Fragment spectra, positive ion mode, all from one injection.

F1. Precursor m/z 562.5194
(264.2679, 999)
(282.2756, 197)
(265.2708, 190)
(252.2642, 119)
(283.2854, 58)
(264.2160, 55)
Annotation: Probably Cer 36:3;O2, C36H67NO3, as [M+H]+. This scan alone may not settle the call. Retention time: 9.1 min.
Assigned peaks: 264.2679 C18H34N+

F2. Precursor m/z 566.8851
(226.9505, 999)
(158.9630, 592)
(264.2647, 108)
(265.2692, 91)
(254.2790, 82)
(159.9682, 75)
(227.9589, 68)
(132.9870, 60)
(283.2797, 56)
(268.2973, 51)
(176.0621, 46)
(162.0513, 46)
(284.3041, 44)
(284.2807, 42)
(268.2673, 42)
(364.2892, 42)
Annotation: Likely inorganic or metal-containing ion. This scan alone may not settle the call. Retention time: 9.2 min.

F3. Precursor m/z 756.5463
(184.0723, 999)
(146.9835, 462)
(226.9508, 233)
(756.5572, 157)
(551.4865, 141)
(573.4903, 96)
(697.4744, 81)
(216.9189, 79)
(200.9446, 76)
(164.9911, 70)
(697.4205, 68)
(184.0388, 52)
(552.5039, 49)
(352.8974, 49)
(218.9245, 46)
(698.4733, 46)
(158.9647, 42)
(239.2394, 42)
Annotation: Best ion formula, uncertain: C42H79NO8P+. This scan alone may not settle the call. Retention time: 9.2 min.
Assigned peaks: 146.9835 C4H4O4P+; 184.0388 C11H6NO2+; 184.0723 C5H15NO4P+; 697.4744 C39H70O8P+ loss of C3H9N; 698.4733 C38H69NO8P+ loss of C4H10; 756.5572 precursor

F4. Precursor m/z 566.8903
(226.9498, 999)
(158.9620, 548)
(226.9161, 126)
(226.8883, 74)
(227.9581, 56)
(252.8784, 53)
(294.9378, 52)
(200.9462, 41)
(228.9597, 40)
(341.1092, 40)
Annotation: Likely inorganic or metal-containing ion. Retention time: 9.3 min.

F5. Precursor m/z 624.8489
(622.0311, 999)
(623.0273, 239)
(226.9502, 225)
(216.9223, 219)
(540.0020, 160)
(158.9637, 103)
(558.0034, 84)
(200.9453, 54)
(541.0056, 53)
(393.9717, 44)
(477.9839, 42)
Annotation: Likely inorganic or metal-containing ion. This scan alone may not settle the call. Retention time: 9.3 min.

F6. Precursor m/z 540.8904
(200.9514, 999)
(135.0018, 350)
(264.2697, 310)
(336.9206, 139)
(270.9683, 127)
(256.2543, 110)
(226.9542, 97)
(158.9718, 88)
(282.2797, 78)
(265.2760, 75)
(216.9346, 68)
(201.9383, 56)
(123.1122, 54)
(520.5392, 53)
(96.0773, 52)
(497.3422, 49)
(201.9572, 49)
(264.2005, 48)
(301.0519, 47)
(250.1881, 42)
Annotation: Likely inorganic or metal-containing ion. This scan alone may not settle the call. Retention time: 9.3 min.

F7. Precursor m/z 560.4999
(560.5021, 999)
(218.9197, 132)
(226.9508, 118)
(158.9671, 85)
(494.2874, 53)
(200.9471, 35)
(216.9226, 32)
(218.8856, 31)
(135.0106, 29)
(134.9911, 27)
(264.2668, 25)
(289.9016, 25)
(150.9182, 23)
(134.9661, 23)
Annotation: Likely inorganic or metal-containing ion. Retention time: 9.4 min.

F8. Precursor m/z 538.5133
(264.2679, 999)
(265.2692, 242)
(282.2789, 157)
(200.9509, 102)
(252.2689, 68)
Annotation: A weak lead: Cer 34:1;O2, C34H67NO3, [M+H]+. This scan alone may not settle the call. Retention time: 9.4 min.
Assigned peaks: 252.2689 C17H34N+; 264.2679 C18H34N+; 282.2789 C18H36NO+

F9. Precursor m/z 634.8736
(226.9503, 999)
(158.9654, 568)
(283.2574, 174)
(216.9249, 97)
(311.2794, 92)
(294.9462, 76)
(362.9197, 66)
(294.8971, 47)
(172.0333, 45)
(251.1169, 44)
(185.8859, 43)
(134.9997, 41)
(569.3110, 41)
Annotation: Likely inorganic or metal-containing ion. Retention time: 9.5 min.

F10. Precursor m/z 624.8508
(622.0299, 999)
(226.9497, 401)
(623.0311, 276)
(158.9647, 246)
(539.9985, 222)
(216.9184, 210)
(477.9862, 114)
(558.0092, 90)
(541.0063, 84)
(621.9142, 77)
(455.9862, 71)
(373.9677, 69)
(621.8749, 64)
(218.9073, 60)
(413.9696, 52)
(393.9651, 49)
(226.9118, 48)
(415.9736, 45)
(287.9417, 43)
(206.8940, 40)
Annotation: Likely inorganic or metal-containing ion. This scan alone may not settle the call. Retention time: 9.5 min.

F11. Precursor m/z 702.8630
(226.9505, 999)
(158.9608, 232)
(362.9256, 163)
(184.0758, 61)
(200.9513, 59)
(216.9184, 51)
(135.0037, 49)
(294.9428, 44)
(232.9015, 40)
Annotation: Reads as salt cluster ion (C10O10F15Na6+). Retention time: 9.5 min.

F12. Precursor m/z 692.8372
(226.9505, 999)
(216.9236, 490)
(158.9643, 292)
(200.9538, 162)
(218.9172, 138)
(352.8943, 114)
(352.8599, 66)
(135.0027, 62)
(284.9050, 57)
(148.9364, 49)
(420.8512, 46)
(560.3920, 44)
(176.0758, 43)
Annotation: Likely inorganic or metal-containing ion. Retention time: 9.6 min.

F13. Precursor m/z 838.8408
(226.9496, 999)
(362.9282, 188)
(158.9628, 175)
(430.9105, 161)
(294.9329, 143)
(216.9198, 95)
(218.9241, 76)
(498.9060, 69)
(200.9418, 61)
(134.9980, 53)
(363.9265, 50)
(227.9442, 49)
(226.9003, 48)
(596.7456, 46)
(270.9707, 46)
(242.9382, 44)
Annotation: Reads as salt cluster ion (C12H8O20F6Na11+). Retention time: 9.6 min.

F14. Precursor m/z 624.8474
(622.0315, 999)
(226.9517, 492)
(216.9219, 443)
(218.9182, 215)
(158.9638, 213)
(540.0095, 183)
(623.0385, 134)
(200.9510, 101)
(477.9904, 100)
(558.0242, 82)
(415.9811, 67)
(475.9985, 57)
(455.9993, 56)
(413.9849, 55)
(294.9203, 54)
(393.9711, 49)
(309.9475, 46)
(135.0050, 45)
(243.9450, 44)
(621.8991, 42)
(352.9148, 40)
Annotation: Likely inorganic or metal-containing ion. This scan alone may not settle the call. Retention time: 9.6 min.

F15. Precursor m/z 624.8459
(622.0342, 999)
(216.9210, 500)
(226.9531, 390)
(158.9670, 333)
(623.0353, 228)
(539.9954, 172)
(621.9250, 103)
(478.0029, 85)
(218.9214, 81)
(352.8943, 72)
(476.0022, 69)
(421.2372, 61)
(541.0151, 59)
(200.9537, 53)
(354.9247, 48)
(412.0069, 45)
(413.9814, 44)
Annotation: Likely inorganic or metal-containing ion. This scan alone may not settle the call. Retention time: 9.6 min.

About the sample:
Source given for the study: animalia
MS platform: maXis
Preparation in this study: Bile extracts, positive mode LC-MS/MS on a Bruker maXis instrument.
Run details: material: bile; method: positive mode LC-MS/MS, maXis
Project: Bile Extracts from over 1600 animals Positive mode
Tags: Bile Acids, Animals, Bile Salts
Repository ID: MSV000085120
